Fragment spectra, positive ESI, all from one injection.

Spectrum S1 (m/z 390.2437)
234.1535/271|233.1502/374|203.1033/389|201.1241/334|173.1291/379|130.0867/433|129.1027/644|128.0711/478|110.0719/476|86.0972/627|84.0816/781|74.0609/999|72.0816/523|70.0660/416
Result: Ion C17H33N4O6+, likely [M+H]+ of C17H32N4O6; structure open. What was isolated is the M+1 isotope of that ion. Retention 9.8 min.

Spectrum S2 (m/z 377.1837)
263.1400/291 C14H19N2O3+|234.1245/231 C12H16N3O2+|207.0807/349 C15H11O+|171.1134/211 C8H15N2O2+|150.0589/227|143.1185/699 C7H15N2O+|129.1029/238 C6H13N2O+|120.0814/531 C8H10N+|116.0713/502 C5H10NO2+|104.0536/239|86.0972/733 C5H12N+|84.0816/290 C5H10N+|72.0817/213 C4H10N+|70.0660/999 C4H8N+
Result: Tentatively Asn-Phe-Pro, NC(=O)CC(N)C(=O)NC(Cc1ccccc1)C(=O)N1CCCC1C(=O)O or a related isomer (C18H24N4O5, [M+H]+). Retention 9.8 min.

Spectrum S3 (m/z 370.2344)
370.2339/999 C18H32N3O5+ precursor|326.2452/27 C17H32N3O3+ loss of CO2|324.2290/174 C17H30N3O3+ loss of CH2O2|269.1139/24 C12H17N2O5+|208.0611/22|190.0505/28 C10H8NO3+|162.0553/51 C9H8NO2+|156.0772/125 C6H10N3O2+|112.0875/22 C5H10N3+|110.0718/122 C5H8N3+|95.0610/18 C5H7N2+|86.0972/39 C5H12N+|84.0816/23 C5H10N+|70.0660/27 C4H8N+
Result: Best ion formula, uncertain: C18H32N3O5+. This scan alone may not settle the call. Retention 9.8 min.

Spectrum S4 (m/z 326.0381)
326.0386/607 C11H12N5O3S2+ precursor|309.1455/180|308.0278/999 C11H10N5O2S2+ loss of H2O|295.0203/178 C10H9N5O2S2+•|262.1194/554|261.0322/622 C10H7N5O2S+•|260.0245/278 C10H6N5O2S+ loss of CH6OS|246.0450/177 C10H8N5OS+ loss of CH4O2S|233.0371/522 C9H7N5OS+•|205.0979/236 C9H11N5O+•|134.0969/179 C9H12N+|86.0972/191|84.0816/172|70.0660/851 C4H8N+
Result: [M+H]+ of C11H11N5O3S2, probably Urothion, CSc1c(C(O)CO)sc2nc3nc(N)[nH]c(=O)c3nc12. Retention 9.8 min.
Chance of each structure for C11H11N5O3S2 [M+H]+: Urothion, CSc1c(C(O)CO)sc2nc3nc(N)[nH]c(=O)c3nc12: 73%; not listed: 27%

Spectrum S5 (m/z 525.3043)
382.2462/423 C18H32N5O4+|311.1725/281 C14H23N4O4+|254.1507/615 C12H20N3O3+|226.1555/603 C11H20N3O2+|197.1292/375 C10H17N2O2+|172.1086/325 C7H14N3O2+|169.1340/523 C9H17N2O+|155.0819/999 C7H11N2O2+|129.1027/260 C6H13N2O+|127.0871/254 C6H11N2O+|116.0711/377 C5H10NO2+|86.0972/339 C5H12N+|72.0816/459 C4H10N+|70.0660/871 C4H8N+
Result: Best ion formula, uncertain: C24H41N6O7+. Retention 9.8 min.

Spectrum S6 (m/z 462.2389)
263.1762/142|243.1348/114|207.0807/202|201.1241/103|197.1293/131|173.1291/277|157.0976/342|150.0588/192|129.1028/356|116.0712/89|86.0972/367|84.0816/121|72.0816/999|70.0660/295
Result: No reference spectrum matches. No formula scored well. Small ions: 129.1028 C6H13N2O+, 116.0712 C5H10NO2+, 86.0972 C5H12N+, 84.0816 C5H10N+, 72.0816 C4H10N+, 70.0660 C4H8N+. Commonly read as 86.0972 (leucine or isoleucine immonium), 70.0660 (proline immonium), though other structures fit. Retention 9.8 min.

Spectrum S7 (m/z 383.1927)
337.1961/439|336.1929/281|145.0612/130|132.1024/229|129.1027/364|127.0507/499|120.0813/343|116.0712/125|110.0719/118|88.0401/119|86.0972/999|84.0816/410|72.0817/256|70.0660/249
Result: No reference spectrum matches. No formula scored well. Small ions: 145.0612 C5H9N2O3+, 127.0507 C5H7N2O2+, 120.0813 C8H10N+, 116.0712 C5H10NO2+, 110.0719 C5H8N3+, 88.0401 C3H6NO2+, 86.0972 C5H12N+, 84.0816 C5H10N+, 72.0817 C4H10N+, 70.0660 C4H8N+. Commonly read as 120.0813 (phenylalanine immonium), 86.0972 (leucine or isoleucine immonium), 84.0816 (lysine or pipecolate immonium), though other structures fit. Retention 9.8 min.

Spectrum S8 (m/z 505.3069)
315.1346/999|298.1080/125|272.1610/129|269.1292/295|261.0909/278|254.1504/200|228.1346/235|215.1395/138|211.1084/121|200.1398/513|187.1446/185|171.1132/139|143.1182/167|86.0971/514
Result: Ion C22H42N5O8+, likely [M+H]+ of C22H41N5O8; structure open. What was isolated is the M+1 isotope of that ion. Retention 9.9 min.

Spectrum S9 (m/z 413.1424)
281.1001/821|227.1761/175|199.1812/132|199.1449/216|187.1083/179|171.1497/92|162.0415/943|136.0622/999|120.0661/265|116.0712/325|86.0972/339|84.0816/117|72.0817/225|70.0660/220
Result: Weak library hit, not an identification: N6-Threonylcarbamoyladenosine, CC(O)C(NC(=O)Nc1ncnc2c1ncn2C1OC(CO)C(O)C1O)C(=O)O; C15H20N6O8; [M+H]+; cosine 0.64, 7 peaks. No formula scored well. Neutral losses: C5H8O4 to 281.1001. Small ions: 120.0661 C4H10NO3+, 116.0712 C5H10NO2+, 86.0972 C5H12N+, 84.0816 C5H10N+, 72.0817 C4H10N+, 70.0660 C4H8N+. Commonly read as 86.0972 (leucine or isoleucine immonium), 70.0660 (proline immonium), though other structures fit. Retention 9.9 min.

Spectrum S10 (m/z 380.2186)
277.1188/38|261.1606/63 C15H21N2O2+|260.1040/49|234.1243/308 C12H16N3O2+|233.1659/698 C14H21N2O+|215.1397/136 C10H19N2O3+|129.1028/42 C6H13N2O+|120.0813/999 C8H10N+|116.0712/33|86.0972/712 C5H12N+|86.0357/52|84.0816/54 C5H10N+|72.0817/65 C4H10N+|70.0661/67 C4H8N+
Result: Tentatively Leu-Phe-Thr, CC(C)CC(N)C(=O)NC(Cc1ccccc1)C(=O)NC(C(=O)O)C(C)O or a related isomer (C19H29N3O5, [M+H]+). Retention 9.9 min.
Chance of each structure for C19H29N3O5 [M+H]+: Ile-Phe-Thr, CCC(C)C(N)C(=O)NC(Cc1ccccc1)C(=O)NC(C(=O)O)C(C)O: 22%; Leu-Phe-Thr, CC(C)CC(N)C(=O)NC(Cc1ccccc1)C(=O)NC(C(=O)O)C(C)O: 19%; not listed: 59%

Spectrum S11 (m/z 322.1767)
223.1081/435 C11H15N2O3+ loss of C5H9NO|177.1028/129 C10H13N2O+|166.0866/461 C9H12NO2+|157.0975/207 C7H13N2O2+|129.1027/129 C6H13N2O+|120.0812/316 C8H10N+|116.0711/31|114.0667/21|110.0719/23|86.0972/85 C5H12N+|84.0815/47 C5H10N+|72.0816/999 C4H10N+|70.0660/36|55.0552/48 C4H7+
Result: Tentatively Val-Gly-Phe, CC(C)C(N)C(=O)NCC(=O)NC(Cc1ccccc1)C(=O)O or a related isomer (C16H23N3O4, [M+H]+). Retention 9.9 min.
Chance of each structure for C16H23N3O4 [M+H]+: Val-Gly-Phe, CC(C)C(N)C(=O)NCC(=O)NC(Cc1ccccc1)C(=O)O: 39%; not listed: 61%

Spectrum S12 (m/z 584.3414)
297.1569/551|268.1666/860 C13H22N3O3+|226.1192/806 C10H16N3O3+|214.1192/265 C9H16N3O3+|197.1292/999 C10H17N2O2+|175.1081/208 C7H15N2O3+|155.0820/217 C7H11N2O2+|143.0819/412 C6H11N2O2+|136.0762/341 C8H10NO+|129.1028/210 C6H13N2O+|110.0719/492 C5H8N3+|86.0972/857 C5H12N+|72.0817/241 C4H10N+|70.0661/492 C4H8N+
Result: Best ion formula, uncertain: C26H46N7O8+. This spectrum alone may not be enough to confirm it. Retention 9.9 min.

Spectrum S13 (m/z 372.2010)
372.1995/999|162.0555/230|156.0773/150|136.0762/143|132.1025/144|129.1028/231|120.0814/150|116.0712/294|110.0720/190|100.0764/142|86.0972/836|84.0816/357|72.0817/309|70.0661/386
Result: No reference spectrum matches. No formula scored well. Small ions: 156.0773 C6H10N3O2+, 132.1025 C6H14NO2+, 129.1028 C6H13N2O+, 120.0814 C8H10N+, 116.0712 C5H10NO2+, 110.0720 C5H8N3+, 100.0764 C5H10NO+, 86.0972 C5H12N+, 84.0816 C5H10N+, 72.0817 C4H10N+, 70.0661 C4H8N+. Commonly read as 120.0814 (phenylalanine immonium), 110.0720 (histidine immonium), 86.0972 (leucine or isoleucine immonium), though other structures fit. Retention 9.9 min.

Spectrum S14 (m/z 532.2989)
344.1461/267 C14H22N3O7+|302.0984/219|243.1345/199 C11H19N2O4+|229.1189/402 C10H17N2O4+|215.1393/237|215.1037/337 C9H15N2O4+|201.1241/908 C9H17N2O3+|187.1444/156 C9H19N2O2+|187.1083/535 C8H15N2O3+|173.1291/279 C8H17N2O2+|171.1134/280 C8H15N2O2+|143.1184/258 C7H15N2O+|129.1028/163 C6H13N2O+|86.0972/999 C5H12N+
Result: Ion C23H42N5O9+, likely [M+H]+ of C23H41N5O9; structure open. Retention 9.9 min.

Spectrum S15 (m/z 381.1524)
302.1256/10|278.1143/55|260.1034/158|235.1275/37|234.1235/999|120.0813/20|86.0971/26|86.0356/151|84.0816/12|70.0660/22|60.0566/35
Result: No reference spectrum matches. No formula scored well. Retention 9.9 min.

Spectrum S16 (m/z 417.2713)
243.1344/210 C11H19N2O4+|231.1708/123 C11H23N2O3+|229.1186/397 C10H17N2O4+|197.1290/100 C10H17N2O2+|187.1082/174 C8H15N2O3+|183.1133/193 C9H15N2O2+|171.1131/338 C8H15N2O2+|159.1131/192 C7H15N2O2+|157.0975/142 C7H13N2O2+|143.1182/615 C7H15N2O+|129.1026/294 C6H13N2O+|102.0555/198 C4H8NO2+|86.0971/999 C5H12N+|72.0816/153 C4H10N+
Result: Best ion formula, uncertain: C19H37N4O6+. Retention 9.9 min.

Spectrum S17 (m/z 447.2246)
317.1143/314 C16H17N2O5+|272.1767/207 C16H22N3O+|187.1447/100 C9H19N2O2+|187.0872/123 C11H11N2O+|173.1291/96 C8H17N2O2+|159.0922/295 C10H11N2+|141.1026/799 C7H13N2O+|132.0813/110 C9H10N+|129.1028/129 C6H13N2O+|120.0814/83 C8H10N+|86.0972/999 C5H12N+|84.0816/133 C5H10N+|72.0817/298 C4H10N+|70.0660/200 C4H8N+
Result: Tentatively CCC(C)C(N)C(=O)NC(Cc1c[nH]c2ccccc12)C(=O)NC(CCC(=O)O)C(=O)O or a related isomer (C22H30N4O6, [M+H]+). Retention 9.9 min.
Chance of each structure for C22H30N4O6 [M+H]+: CCC(C)C(N)C(=O)NC(Cc1c[nH]c2ccccc12)C(=O)NC(CCC(=O)O)C(=O)O: 17%; CC(C)CC(N)C(=O)NC(Cc1c[nH]c2ccccc12)C(=O)NC(CCC(=O)O)C(=O)O: 5%; not listed: 78%

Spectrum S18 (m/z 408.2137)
295.1299/211 C14H19N2O5+|261.1617/70 C15H21N2O2+|233.1653/660 C14H21N2O+|225.0763/65 C11H13O5+|214.1193/197 C9H16N3O3+|168.1137/115 C8H14N3O+|148.0609/126 C5H10NO4+|129.1027/83 C6H13N2O+|120.0813/999 C8H10N+|116.0711/83 C5H10NO2+|86.0972/871 C5H12N+|84.0816/93 C5H10N+|72.0817/115 C4H10N+|70.0660/136 C4H8N+
Result: Ion C20H30N3O6+, likely [M+H]+ of C20H29N3O6; structure open. Class: Polypeptides. Retention 9.9 min.
Chance of each structure for C20H29N3O6 [M+H]+: Leu-Phe-Glu, CC(C)CC(N)C(=O)NC(Cc1ccccc1)C(=O)NC(CCC(=O)O)C(=O)O: 28%; Ile-Phe-Glu, CCC(C)C(N)C(=O)NC(Cc1ccccc1)C(=O)NC(CCC(=O)O)C(=O)O: 17%; not listed: 55%

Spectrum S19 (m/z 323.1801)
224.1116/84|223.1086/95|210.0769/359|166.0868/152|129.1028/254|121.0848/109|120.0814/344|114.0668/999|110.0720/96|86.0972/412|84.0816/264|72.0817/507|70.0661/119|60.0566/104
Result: Ion C16H24N3O4+, likely [M+H]+ of C16H23N3O4; structure open. What was isolated is the M+1 isotope of that ion. Retention 9.9 min.

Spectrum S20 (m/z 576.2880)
344.1459/125 C14H22N3O7+|326.1714/77 C15H24N3O5+|243.1345/41 C11H19N2O4+|233.1500/45 C10H21N2O4+|215.1378/186|215.1032/623 C9H15N2O4+|201.1240/47 C9H17N2O3+|197.1290/67 C10H17N2O2+|187.1081/999 C8H15N2O3+|120.0659/142 C4H10NO3+|102.0555/169 C4H8NO2+|89.0604/42 C4H9O2+|86.0971/242 C5H12N+|72.0815/84 C4H10N+
Result: Ion C24H42N5O11+, likely [M+H]+ of C24H41N5O11; structure open. Retention 9.9 min.
Chance of each structure for C24H41N5O11 [M+H]+: CC(C)CC(NC(=O)C(CCC(=O)O)NC(=O)C(NC(=O)C(N)CC(=O)O)C(C)C)C(=O)NC(C(=O)O)C(C)O (in silico): 11%; not listed: 89%

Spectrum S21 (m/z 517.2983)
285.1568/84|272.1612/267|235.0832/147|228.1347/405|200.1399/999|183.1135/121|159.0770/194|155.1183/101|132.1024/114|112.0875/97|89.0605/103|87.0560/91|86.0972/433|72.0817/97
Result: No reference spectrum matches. No formula scored well. Small ions: 159.0770 C6H11N2O3+, 112.0875 C5H10N3+, 89.0605 C4H9O2+, 87.0560 C3H7N2O+, 86.0972 C5H12N+, 72.0817 C4H10N+. Commonly read as 86.0972 (leucine or isoleucine immonium), though other structures fit. Retention 9.9 min.

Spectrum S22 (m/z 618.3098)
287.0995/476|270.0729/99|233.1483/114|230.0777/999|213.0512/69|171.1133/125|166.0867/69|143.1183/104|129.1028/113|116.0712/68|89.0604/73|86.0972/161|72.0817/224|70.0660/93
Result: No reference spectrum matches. No formula scored well. Small ions: 129.1028 C6H13N2O+, 116.0712 C5H10NO2+, 89.0604 C4H9O2+, 86.0972 C5H12N+, 72.0817 C4H10N+, 70.0660 C4H8N+. Retention 9.9 min.

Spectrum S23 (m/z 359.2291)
217.1343/186 C13H17N2O+|213.1241/67 C10H17N2O3+|200.1400/643 C9H18N3O2+|183.1135/172 C9H15N2O2+|155.1183/158 C8H15N2O+|143.1183/62 C7H15N2O+|141.1027/89 C7H13N2O+|132.1024/82 C6H14NO2+|120.0814/86 C8H10N+|116.0712/88 C5H10NO2+|86.0972/999 C5H12N+|84.0816/81 C5H10N+|72.0817/72 C4H10N+|70.0660/352 C4H8N+
Result: Tentatively Asn-Leu-Ile, CCC(C)C(NC(=O)C(CC(C)C)NC(=O)C(N)CC(N)=O)C(=O)O or a related isomer (C16H30N4O5, [M+H]+). Retention 9.9 min.

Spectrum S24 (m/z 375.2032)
272.1768/314 C16H22N3O+|255.1503/183 C16H19N2O+|245.0930/141 C13H13N2O3+|216.1433/171|215.1398/364 C10H19N2O3+|197.1294/247 C10H17N2O2+|159.0922/268 C10H11N2+|141.1027/222 C7H13N2O+|132.1025/322 C6H14NO2+|129.1028/190 C6H13N2O+|120.0814/247 C8H10N+|86.0972/999 C5H12N+|84.0816/170 C5H10N+|70.0661/200 C4H8N+
Result: Best ion formula, uncertain: C19H27N4O4+. This ion alone may not settle the call. Retention 9.9 min.

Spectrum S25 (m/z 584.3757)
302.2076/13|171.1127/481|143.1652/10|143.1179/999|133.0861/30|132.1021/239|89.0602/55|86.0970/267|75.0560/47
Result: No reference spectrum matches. No formula scored well. Small ions: 89.0602 C4H9O2+, 86.0970 C5H12N+. Commonly read as 86.0970 (leucine or isoleucine immonium), though other structures fit. Retention 9.9 min.

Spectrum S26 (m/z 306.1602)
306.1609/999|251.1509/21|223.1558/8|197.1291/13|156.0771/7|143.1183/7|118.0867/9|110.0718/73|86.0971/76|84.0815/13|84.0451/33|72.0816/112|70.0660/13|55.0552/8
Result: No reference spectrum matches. Ranked ion formulas (unconfirmed): C19H20N3O+ (65% of fragment height). Top candidate: [M+H]+ of C19H19N3O. Assuming C19H20N3O+: fragments: 110.0718 C5H8N3+, 86.0971 C5H12N+, 84.0815 C5H10N+, 84.0451 C4H6NO+, 72.0816 C4H10N+, 70.0660 C4H8N+, 55.0552 C4H7+. Retention 9.9 min.

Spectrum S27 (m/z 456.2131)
428.2197/139 C23H30N3O5+ loss of CO|393.1820/69 C23H25N2O4+ loss of CH5NO2|383.1976/118 C22H27N2O4+ loss of C2H3NO2|382.2136/77 C22H28N3O3+ loss of C2H2O3|315.1347/999 C17H19N2O4+|298.1084/203 C17H16NO4+|269.1293/470 C16H17N2O2+|254.1184/187 C16H16NO2+|252.1025/78 C16H14NO2+|119.0735/164 C8H9N+•|89.0605/65|86.0972/239 C5H12N+|72.0817/73 C4H10N+|70.0660/154 C4H8N+
Result: Tentatively Renieramide, CC(C)CC1NC(=O)C(N)Cc2ccc(O)c(c2)Oc2ccc(cc2)CC(C(=O)O)NC1=O or a related isomer (C24H29N3O6, [M+H]+). Class: Carboxylic acids and derivatives. Retention 9.9 min.
Chance of each structure for C24H29N3O6 [M+H]+: Renieramide, CC(C)CC1NC(=O)C(N)Cc2ccc(O)c(c2)Oc2ccc(cc2)CC(C(=O)O)NC1=O: 35%; CCC(C)C1NC(=O)C(N)Cc2ccc(O)c(c2)Oc2ccc(cc2)CC(C(=O)O)NC1=O (in silico): 3%; not listed: 62%

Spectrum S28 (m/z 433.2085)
320.1250/62 C15H18N3O5+|303.0983/453 C15H15N2O5+|272.1765/225 C16H22N3O+|227.1549/54 C15H19N2+|187.0872/152 C11H11N2O+|159.0920/399 C10H11N2+|144.0811/59 C10H10N+|141.1026/999 C7H13N2O+|132.0812/134 C9H10N+|130.0656/90 C9H8N+|113.1079/76 C6H13N2+|86.0971/778 C5H12N+|72.0817/84 C4H10N+|70.0660/82 C4H8N+
Result: Tentatively CCC(C)C(N)C(=O)NC(Cc1c[nH]c2ccccc12)C(=O)NC(CC(=O)O)C(=O)O or a related isomer (C21H28N4O6, [M+H]+). Retention 9.9 min.
Chance of each structure for C21H28N4O6 [M+H]+: CCC(C)C(N)C(=O)NC(Cc1c[nH]c2ccccc12)C(=O)NC(CC(=O)O)C(=O)O: 18%; CC(C)CC(N)C(=O)NC(Cc1c[nH]c2ccccc12)C(=O)NC(CC(=O)O)C(=O)O: 17%; not listed: 65%

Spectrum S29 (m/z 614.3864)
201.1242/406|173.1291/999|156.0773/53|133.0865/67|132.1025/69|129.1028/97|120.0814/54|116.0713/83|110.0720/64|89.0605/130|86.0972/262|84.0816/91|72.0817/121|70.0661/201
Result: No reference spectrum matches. No formula scored well. Small ions: 156.0773 C6H10N3O2+, 133.0865 C6H13O3+, 132.1025 C6H14NO2+, 129.1028 C6H13N2O+, 120.0814 C8H10N+, 116.0713 C5H10NO2+, 110.0720 C5H8N3+, 89.0605 C4H9O2+, 86.0972 C5H12N+, 84.0816 C5H10N+, 72.0817 C4H10N+, 70.0661 C4H8N+. Commonly read as 86.0972 (leucine or isoleucine immonium), 70.0661 (proline immonium), though other structures fit. Retention 9.9 min.

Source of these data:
Species: Mus musculus
Instrument: Q-Exactive
Study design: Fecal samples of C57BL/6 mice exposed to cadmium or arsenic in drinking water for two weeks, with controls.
This injection: material: feces; strain: C57BL/6; method: nanoLC Q-Exactive positive DDA; time: 2 weeks exposure; medium: drinking water
Title: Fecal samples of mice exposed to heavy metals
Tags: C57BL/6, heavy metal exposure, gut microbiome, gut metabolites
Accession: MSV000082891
